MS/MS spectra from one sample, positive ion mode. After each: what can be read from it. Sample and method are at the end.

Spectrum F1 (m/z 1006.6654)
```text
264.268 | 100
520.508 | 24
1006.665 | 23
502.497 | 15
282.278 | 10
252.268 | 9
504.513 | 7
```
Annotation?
[M+H-H2O]+ of C52H97NO18; a weak lead is iGb3Cer d18:1/16:0, CCCCCCCCCCCCCC=CC(O)C(COC1OC(CO)C(OC2OC(CO)C(O)C(OC3OC(CO)C(O)C(O)C3O)C2O)C(O)C1O)NC(=O)CCCCCCCCCCCCCCC or something close to it. Class: Sphingolipids. RT 9.0 min. Collision energy 25.
Peak assignments: 252.268: C17H34N+; 264.268: C18H34N+; 282.278: C18H36NO+; 502.497: C34H64NO+; 504.513: C34H66NO+; 1006.665: C52H96NO17+ (precursor)
Chance of each structure for C52H97NO18 [M+H-H2O]+: CCCCCCCCCCCCCC=CC(O)C(COC1OC(CO)C(OC2OC(CO)C(OC3OC(CO)C(O)C(O)C3O)C(O)C2O)C(O)C1O)NC(=O)CCCCCCCCCCCCCCC (24%); iGb3Cer d18:1/16:0, CCCCCCCCCCCCCC=CC(O)C(COC1OC(CO)C(OC2OC(CO)C(O)C(OC3OC(CO)C(O)C(O)C3O)C2O)C(O)C1O)NC(=O)CCCCCCCCCCCCCCC (6%); CCCCCCCCCCCCCC=CC(O)C(COC1OC(COC2OC(COC3OC(CO)C(O)C(O)C3O)C(O)C(O)C2O)C(O)C(O)C1O)NC(=O)CCCCCCCCCCCCCCC (4%); none of these (66%)

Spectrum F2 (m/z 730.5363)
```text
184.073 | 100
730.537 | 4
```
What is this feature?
Likely formula C40H76NO8P ([M+H]+, ion C40H77NO8P+). Class: Glycerophospholipids. RT 8.9 min. Collision energy 25.
Peak assignments: 184.073: C5H15NO4P+; 730.537: C40H77NO8P+ (precursor)

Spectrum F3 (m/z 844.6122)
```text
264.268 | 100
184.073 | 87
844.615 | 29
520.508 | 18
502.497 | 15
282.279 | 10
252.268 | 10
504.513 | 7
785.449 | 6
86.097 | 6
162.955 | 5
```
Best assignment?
Losses from the precursor: C12H20O10 to 520.508. Small ions: 86.097 C5H12N+. RT 9.0 min. Collision energy 25.

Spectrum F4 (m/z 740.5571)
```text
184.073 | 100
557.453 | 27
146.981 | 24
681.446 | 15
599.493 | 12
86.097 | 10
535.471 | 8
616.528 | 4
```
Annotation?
Probably PC O-34:4, C42H78NO7P, as [M+H]+. This scan alone may not settle the call. The spectrum may be mixed. RT 9.0 min. Collision energy 25.
Peak assignments: 86.097: C5H12N+; 184.073: C5H15NO4P+; 599.493: C38H65NO4+•

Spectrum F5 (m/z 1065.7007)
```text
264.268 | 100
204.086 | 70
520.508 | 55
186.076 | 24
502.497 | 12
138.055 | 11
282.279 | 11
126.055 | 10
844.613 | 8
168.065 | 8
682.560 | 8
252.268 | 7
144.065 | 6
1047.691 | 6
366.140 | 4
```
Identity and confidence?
[M+H]+ of C54H100N2O18; a weak lead is CCCCCCCCCCCCCC=CC(O)C(COC1OC(CO)C(OC2OC(CO)C(O)C(OC3OC(CO)C(O)C(O)C3NC(C)=O)C2O)C(O)C1O)NC(=O)CCCCCCCCCCCCCCC or something close to it. RT 9.0 min. Collision energy 25.
Peak assignments: 126.055: C6H8NO2+; 138.055: C7H8NO2+; 144.065: C6H10NO3+; 168.065: C8H10NO3+; 186.076: C8H12NO4+; 204.086: C8H14NO5+; 264.268: C18H34N+; 282.279: C18H36NO+; 366.140: C14H24NO10+; 502.497: C34H64NO+; 682.560: C40H76NO7+; 844.613: C46H86NO12+
Chance of each structure for C54H100N2O18 [M+H]+: CCCCCCCCCCCCCC=CC(O)C(COC1OC(CO)C(OC2OC(CO)C(O)C(OC3OC(CO)C(O)C(O)C3NC(C)=O)C2O)C(O)C1O)NC(=O)CCCCCCCCCCCCCCC (18%); GA2 d18:1/16:0, CCCCCCCCCCCCCC=CC(O)C(COC1OC(CO)C(OC2OC(CO)C(OC3OC(CO)C(O)C(O)C3NC(C)=O)C(O)C2O)C(O)C1O)NC(=O)CCCCCCCCCCCCCCC (17%); none of these (65%)

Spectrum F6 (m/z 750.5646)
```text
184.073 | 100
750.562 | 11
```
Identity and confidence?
Composition C40H81NO9P+; not identified further. Class: Glycerophospholipids. RT 9.0 min. Collision energy 25.
Peak assignments: 184.073: C5H15NO4P+; 750.562: C40H81NO9P+ (precursor)

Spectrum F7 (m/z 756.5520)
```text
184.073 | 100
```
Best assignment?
Likely formula C42H78NO8P ([M+H]+, ion C42H79NO8P+). Class: Glycerophospholipids. RT 9.1 min. Collision energy 25.
Peak assignments: 184.073: C5H15NO4P+

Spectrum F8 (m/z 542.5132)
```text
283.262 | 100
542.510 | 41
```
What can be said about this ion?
Tentative composition C33H68NO4+. RT 9.0 min. Collision energy 25.

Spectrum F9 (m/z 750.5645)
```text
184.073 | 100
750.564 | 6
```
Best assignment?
Composition C40H81NO9P+; not identified further. Class: Glycerophospholipids. RT 9.2 min. Collision energy 25.
Peak assignments: 184.073: C5H15NO4P+; 750.564: C40H81NO9P+ (precursor)

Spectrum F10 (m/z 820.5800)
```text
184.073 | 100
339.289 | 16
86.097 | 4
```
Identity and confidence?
Tentative composition C47H83NO8P+. RT 9.0 min. Collision energy 25.
Peak assignments: 86.097: C5H12N+; 184.073: C5H15NO4P+; 339.289: C21H39O3+

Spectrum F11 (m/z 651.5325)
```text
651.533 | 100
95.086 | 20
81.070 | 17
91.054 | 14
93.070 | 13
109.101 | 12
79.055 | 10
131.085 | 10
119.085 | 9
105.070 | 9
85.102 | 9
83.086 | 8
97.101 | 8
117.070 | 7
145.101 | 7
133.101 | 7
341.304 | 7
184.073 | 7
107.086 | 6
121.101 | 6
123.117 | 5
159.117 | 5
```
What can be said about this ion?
Candidate ion formulas, none certain: C43H71O4+ (100% of fragment height). Assuming C43H71O4+: assigned ions: 341.304 C21H41O3+, 159.117 C12H15+, 145.101 C11H13+, 133.101 C10H13+, 131.085 C10H11+, 123.117 C9H15+, 121.101 C9H13+, 119.085 C9H11+, 117.070 C9H9+, 109.101 C8H13+, 107.086 C8H11+, 105.070 C8H9+, 97.101 C7H13+, 95.086 C7H11+, 93.070 C7H9+, 91.054 C7H7+, 85.102 C6H13+, 83.086 C6H11+, 81.070 C6H9+, 79.055 C6H7+. RT 9.0 min. Collision energy 25.

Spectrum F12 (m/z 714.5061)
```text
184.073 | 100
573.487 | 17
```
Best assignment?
Tentative composition C39H73NO8P+. Class: Glycerophospholipids. This scan alone may not settle the call. The spectrum may be mixed. RT 9.2 min. Collision energy 25.
Peak assignments: 184.073: C5H15NO4P+; 573.487: C37H65O4+

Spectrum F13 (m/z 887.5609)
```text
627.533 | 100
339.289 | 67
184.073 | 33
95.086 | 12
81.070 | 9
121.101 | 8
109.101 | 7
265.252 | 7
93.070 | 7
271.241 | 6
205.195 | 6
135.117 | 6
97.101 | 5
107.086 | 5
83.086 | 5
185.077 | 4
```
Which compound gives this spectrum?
Small ions: 135.117 C10H15+, 121.101 C9H13+, 109.101 C8H13+, 107.086 C8H11+, 97.101 C7H13+, 95.086 C7H11+, 93.070 C7H9+, 83.086 C6H11+, 81.070 C6H9+. RT 9.1 min. Collision energy 25.

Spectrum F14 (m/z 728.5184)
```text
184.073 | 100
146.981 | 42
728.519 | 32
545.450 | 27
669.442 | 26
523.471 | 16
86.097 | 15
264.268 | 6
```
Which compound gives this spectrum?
Tentative composition C38H76NNaO8P+. Class: Glycerophospholipids. RT 9.0 min. Collision energy 25.
Peak assignments: 86.097: C5H12N+; 146.981: C2H5NaO4P+; 264.268: C18H34N+; 728.519: C38H76NNaO8P+ (precursor)

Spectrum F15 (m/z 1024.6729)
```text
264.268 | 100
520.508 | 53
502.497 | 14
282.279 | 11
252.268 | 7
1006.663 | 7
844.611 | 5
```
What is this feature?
Likely formula C52H97NO18 ([M+H]+, ion C52H98NO18+). RT 9.1 min. Collision energy 25.
Peak assignments: 252.268: C17H34N+; 264.268: C18H34N+; 282.279: C18H36NO+; 502.497: C34H64NO+
Chance of each structure for C52H97NO18 [M+H]+: CCCCCCCCCCCCCC=CC(O)C(COC1OC(CO)C(OC2OC(CO)C(OC3OC(CO)C(O)C(O)C3O)C(O)C2O)C(O)C1O)NC(=O)CCCCCCCCCCCCCCC (29%); iGb3Cer d18:1/16:0, CCCCCCCCCCCCCC=CC(O)C(COC1OC(CO)C(OC2OC(CO)C(O)C(OC3OC(CO)C(O)C(O)C3O)C2O)C(O)C1O)NC(=O)CCCCCCCCCCCCCCC (9%); CCCCCCCCCCCCCC=CC(O)C(COC1OC(COC2OC(COC3OC(CO)C(O)C(O)C3O)C(O)C(O)C2O)C(O)C(O)C1O)NC(=O)CCCCCCCCCCCCCCC (5%); none of these (57%)

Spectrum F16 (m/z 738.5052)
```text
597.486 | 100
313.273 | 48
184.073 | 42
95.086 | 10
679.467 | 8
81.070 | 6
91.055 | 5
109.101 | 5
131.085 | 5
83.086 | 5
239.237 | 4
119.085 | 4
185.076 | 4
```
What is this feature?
Composition C41H73NO8P+; not identified further. RT 9.0 min. Collision energy 25.

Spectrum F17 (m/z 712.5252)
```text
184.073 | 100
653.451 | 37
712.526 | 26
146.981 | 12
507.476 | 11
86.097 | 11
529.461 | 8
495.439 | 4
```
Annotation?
Tentative composition C38H76NNaO7P+. Another ion of the same compound would help confirm this. RT 9.0 min. Collision energy 25.
Peak assignments: 86.097: C5H12N+; 146.981: C2H5NaO4P+; 495.439: C29H60NaO4+; 653.451: C35H67NaO7P+ (C3H9N lost); 712.526: C38H76NNaO7P+ (precursor)

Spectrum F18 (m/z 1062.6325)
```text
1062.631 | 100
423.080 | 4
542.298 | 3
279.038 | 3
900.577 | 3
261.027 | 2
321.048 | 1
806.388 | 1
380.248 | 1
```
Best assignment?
[M+K]+ of C52H97NO18; a weak lead is CCCCCCCCCCCCCCCCCCCCCCCC=CC(O)C(COC1OC(CO)C(OC2OC(CO)C(OC3OC(CO)C(O)C(O)C3O)C(O)C2O)C(O)C1O)NC(=O)CCCCC or something close to it. Class: Sphingolipids. Another ion of the same compound would help confirm this. RT 9.0 min. Collision energy 25.
Peak assignments: 261.027: C12H7NO6+•; 279.038: C12H9NO7+•; 321.048: C14H11NO8+•; 380.248: C24H37KO+•; 1062.631: C52H97KNO18+ (precursor)

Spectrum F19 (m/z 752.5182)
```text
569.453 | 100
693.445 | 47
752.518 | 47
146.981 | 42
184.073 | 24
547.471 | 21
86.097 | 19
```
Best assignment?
Composition C40H76NNaO8P+; not identified further. RT 9.0 min. Collision energy 25.

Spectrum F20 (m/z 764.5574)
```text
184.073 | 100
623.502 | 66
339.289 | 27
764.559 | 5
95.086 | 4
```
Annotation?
Likely formula C44H78NO7P ([M+H]+, ion C44H79NO7P+). Class: Glycerophospholipids. This scan alone may not settle the call. The spectrum may be mixed. RT 9.1 min. Collision energy 25.
Peak assignments: 95.086: C7H11+; 184.073: C5H15NO4P+; 339.289: C21H39O3+; 764.559: C44H79NO7P+ (precursor)

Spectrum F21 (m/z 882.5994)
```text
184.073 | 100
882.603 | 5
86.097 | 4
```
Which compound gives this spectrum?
Probably PC 44:10, C52H84NO8P, as [M+H]+. RT 8.9 min. Collision energy 25.
Peak assignments: 86.097: C5H12N+; 184.073: C5H15NO4P+; 882.603: C52H85NO8P+ (precursor)

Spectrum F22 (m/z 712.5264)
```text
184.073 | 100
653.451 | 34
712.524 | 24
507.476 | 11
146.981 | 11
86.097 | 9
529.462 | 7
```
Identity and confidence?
Tentative composition C38H76NNaO7P+. Another ion of the same compound would help confirm this. RT 8.9 min. Collision energy 25.
Peak assignments: 86.097: C5H12N+; 146.981: C2H5NaO4P+; 529.462: C35H61O3+; 653.451: C35H67NaO7P+ (C3H9N lost); 712.524: C38H76NNaO7P+ (precursor)

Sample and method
Source: Homo sapiens
Instrument: ABI Sciex 6600 TripleTOF
Material: Cultured cells
Genotype: wild type
Strain: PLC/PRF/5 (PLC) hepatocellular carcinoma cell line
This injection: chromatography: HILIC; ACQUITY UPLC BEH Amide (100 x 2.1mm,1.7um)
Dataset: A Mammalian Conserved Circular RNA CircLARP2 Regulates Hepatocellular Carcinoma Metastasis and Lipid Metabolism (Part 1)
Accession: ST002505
